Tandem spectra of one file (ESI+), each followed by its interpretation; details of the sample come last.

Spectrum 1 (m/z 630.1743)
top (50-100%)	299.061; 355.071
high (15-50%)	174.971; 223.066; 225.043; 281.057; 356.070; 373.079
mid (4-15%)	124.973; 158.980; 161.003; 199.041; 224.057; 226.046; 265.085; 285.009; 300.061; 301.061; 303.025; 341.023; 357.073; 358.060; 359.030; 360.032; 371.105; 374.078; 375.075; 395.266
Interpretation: Reads as siloxane background ion. Observed at 9.3 min.

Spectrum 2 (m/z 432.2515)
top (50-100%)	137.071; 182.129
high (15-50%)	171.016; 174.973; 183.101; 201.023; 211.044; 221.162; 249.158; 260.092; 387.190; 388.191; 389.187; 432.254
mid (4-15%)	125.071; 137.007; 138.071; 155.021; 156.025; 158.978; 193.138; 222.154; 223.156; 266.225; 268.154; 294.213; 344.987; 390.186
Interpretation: By mass alone: 137.071 C7H9N2O+, 125.071 C6H9N2O+. Observed at 9.4 min.

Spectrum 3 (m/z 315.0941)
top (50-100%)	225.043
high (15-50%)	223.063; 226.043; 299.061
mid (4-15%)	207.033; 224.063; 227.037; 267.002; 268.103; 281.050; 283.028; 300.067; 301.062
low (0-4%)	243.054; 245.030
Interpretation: Reads as siloxane background ion. Observed at 7.9 min.

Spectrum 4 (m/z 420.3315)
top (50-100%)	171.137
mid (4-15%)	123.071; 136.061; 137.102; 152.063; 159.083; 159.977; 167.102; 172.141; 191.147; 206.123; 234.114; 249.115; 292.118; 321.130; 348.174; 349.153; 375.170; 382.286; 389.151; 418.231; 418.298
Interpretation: Tentative composition C22H46NO6+. Observed at 9.6 min.
Assigned peaks: 171.137 C10H19O2+
Structure candidates for C22H42O6 [M+NH4]+, most likely first: Triethylene glycol bis(2-ethylhexanoate), CCCCC(CC)C(=O)OCCOCCOCCOC(=O)C(CC)CCCC: 10%; not listed: 90%

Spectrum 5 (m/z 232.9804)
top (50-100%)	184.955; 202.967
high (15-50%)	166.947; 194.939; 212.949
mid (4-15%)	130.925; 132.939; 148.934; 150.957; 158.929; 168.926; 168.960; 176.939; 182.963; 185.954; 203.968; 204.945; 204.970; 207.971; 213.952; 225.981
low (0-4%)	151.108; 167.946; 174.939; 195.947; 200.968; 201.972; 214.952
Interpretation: Reads as inorganic or metal-containing ion. Observed at 3.8 min.

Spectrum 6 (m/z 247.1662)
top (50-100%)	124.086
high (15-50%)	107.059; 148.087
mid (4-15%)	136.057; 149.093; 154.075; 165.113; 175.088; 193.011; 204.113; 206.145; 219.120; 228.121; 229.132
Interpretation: Tentative composition C12H19N6+. Observed at 9.2 min.
Assigned peaks: 107.059 C6H7N2+; 124.086 C6H10N3+; 148.087 C8H10N3+ loss of C4H9N3; 165.113 C8H13N4+ loss of C4H6N2

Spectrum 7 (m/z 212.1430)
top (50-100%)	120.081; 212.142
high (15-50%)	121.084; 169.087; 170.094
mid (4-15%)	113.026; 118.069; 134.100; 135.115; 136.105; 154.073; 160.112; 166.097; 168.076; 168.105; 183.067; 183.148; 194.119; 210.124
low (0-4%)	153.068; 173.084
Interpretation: C15H18N+; most likely C15H17N as [M+H]+. No structure assigned. A better scan would help confirm this. Observed at 8.8 min.
Assigned peaks: 120.081 C8H10N+ loss of C7H8; 135.115 C10H15+ loss of C5H3N; 212.142 precursor
Structure candidates for C15H17N [M+H]+, most likely first: N-phenyl-4-propan-2-ylaniline, CC(C)c1ccc(Nc2ccccc2)cc1: 48%; not listed: 52%

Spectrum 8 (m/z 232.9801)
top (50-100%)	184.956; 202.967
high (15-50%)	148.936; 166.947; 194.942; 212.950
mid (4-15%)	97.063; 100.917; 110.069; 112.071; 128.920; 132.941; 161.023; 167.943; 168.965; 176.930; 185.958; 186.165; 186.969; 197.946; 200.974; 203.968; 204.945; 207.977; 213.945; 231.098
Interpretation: Reads as inorganic or metal-containing ion. Observed at 4.4 min.

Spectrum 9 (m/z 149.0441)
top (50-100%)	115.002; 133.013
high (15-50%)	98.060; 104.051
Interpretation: C5H9O5+; most likely C5H8O5 as [M+H]+. No structure assigned. Observed at 5.3 min.
Assigned peaks: 115.002 C4H3O4+ loss of CH6O; 133.013 C4H5O5+ loss of CH4
Structure candidates for C5H8O5 [M+H]+, most likely first: Ribono-1,4-lactone, O=C1OC(CO)C(O)C1O: 29%; 3-(hydroxymethyl)-2,6-dioxabicyclo[3.1.0]hexane-4,5-diol, OCC1OC2OC2(O)C1O: 3%; 2,4-dihydroxy-5-(hydroxymethyl)oxolan-3-one, O=C1C(O)OC(CO)C1O: 3%; not listed: 65%

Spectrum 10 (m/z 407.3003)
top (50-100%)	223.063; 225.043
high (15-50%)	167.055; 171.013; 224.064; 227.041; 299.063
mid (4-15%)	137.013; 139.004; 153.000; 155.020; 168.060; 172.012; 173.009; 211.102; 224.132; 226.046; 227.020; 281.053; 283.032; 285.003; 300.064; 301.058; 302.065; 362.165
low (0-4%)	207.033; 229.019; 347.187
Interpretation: Reads as siloxane background ion. Observed at 8.6 min.

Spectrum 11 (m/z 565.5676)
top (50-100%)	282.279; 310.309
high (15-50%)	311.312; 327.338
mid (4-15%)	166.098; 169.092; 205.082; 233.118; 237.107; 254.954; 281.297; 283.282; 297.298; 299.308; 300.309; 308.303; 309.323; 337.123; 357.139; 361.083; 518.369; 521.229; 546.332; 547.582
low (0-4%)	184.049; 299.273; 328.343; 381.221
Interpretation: [M+H]+ of C36H72N2O2; a weak lead is N-[2-(hexadecanoylamino)ethyl]octadecanamide, CCCCCCCCCCCCCCCCCC(=O)NCCNC(=O)CCCCCCCCCCCCCCC or something close to it. A better scan would help confirm this. Observed at 9.5 min.
Assigned peaks: 282.279 C18H36NO+; 310.309 C20H40NO+
Structure candidates for C36H72N2O2 [M+H]+, most likely first: N-[2-(hexadecanoylamino)ethyl]octadecanamide, CCCCCCCCCCCCCCCCCC(=O)NCCNC(=O)CCCCCCCCCCCCCCC: 68%; not listed: 32%

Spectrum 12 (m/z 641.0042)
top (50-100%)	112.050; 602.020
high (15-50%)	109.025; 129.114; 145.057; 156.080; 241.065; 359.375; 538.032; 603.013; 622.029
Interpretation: By mass alone: 156.080 C11H10N+, 112.050 C4H6N3O+. Observed at 3.7 min.

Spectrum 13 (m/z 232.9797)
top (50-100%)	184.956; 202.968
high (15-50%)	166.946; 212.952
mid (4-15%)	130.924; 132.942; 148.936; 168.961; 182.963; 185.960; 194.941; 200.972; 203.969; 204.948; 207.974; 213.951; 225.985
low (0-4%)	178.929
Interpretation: Reads as inorganic or metal-containing ion. Observed at 2.8 min.

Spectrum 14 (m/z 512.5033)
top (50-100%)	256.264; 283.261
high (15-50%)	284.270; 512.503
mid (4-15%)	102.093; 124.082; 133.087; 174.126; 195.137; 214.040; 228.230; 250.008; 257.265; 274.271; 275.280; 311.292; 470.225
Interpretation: The ion is C32H66NO3+. A better scan would help confirm this. Observed at 9.3 min.

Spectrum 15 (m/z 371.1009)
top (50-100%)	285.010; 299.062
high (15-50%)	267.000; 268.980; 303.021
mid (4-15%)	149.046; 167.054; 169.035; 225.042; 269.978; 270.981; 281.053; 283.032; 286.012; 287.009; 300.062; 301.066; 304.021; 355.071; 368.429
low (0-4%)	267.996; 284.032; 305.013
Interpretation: Reads as siloxane background ion. Observed at 9.7 min.

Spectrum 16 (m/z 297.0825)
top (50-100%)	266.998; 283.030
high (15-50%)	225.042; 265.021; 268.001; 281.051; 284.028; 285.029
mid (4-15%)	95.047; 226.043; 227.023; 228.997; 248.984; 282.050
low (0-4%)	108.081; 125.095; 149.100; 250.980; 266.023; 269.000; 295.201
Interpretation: Tentative composition C11H13N4O6+. This ion alone may not settle the call. Some main peaks are unassigned, so the spectrum may be mixed. Observed at 7.9 min.

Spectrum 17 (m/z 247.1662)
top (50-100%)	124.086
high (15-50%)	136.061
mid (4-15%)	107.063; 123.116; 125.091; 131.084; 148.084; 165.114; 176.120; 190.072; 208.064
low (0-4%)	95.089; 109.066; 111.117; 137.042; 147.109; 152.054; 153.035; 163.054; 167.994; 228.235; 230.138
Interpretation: The ion is C12H19N6+. A better scan would help confirm this. Observed at 9.7 min.
Assigned peaks: 124.086 C6H10N3+; 136.061 C5H6N5+

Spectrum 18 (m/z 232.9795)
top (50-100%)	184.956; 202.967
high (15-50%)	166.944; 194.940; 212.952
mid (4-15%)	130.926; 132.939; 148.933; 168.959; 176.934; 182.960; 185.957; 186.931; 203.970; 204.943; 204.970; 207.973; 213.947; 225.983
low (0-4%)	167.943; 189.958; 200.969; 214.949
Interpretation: Reads as inorganic or metal-containing ion. Observed at 3.3 min.

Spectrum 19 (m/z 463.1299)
top (50-100%)	223.064; 225.043; 299.061
high (15-50%)	226.044; 285.010; 300.065
mid (4-15%)	167.055; 207.032; 224.066; 227.038; 281.052; 283.031; 286.009; 301.058; 355.067
low (0-4%)	149.046; 267.002
Interpretation: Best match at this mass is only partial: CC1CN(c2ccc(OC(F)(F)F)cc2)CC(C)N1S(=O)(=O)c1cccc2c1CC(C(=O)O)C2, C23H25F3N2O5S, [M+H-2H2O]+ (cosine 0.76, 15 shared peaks). Observed at 9.1 min.

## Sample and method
Acquired on: maXis
Study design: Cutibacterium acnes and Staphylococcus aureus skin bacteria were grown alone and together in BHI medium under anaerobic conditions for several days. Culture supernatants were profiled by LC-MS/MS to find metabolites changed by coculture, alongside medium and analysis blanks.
Run type: blank
Project: C.acnes and S.aureus BHI coculture
Tags: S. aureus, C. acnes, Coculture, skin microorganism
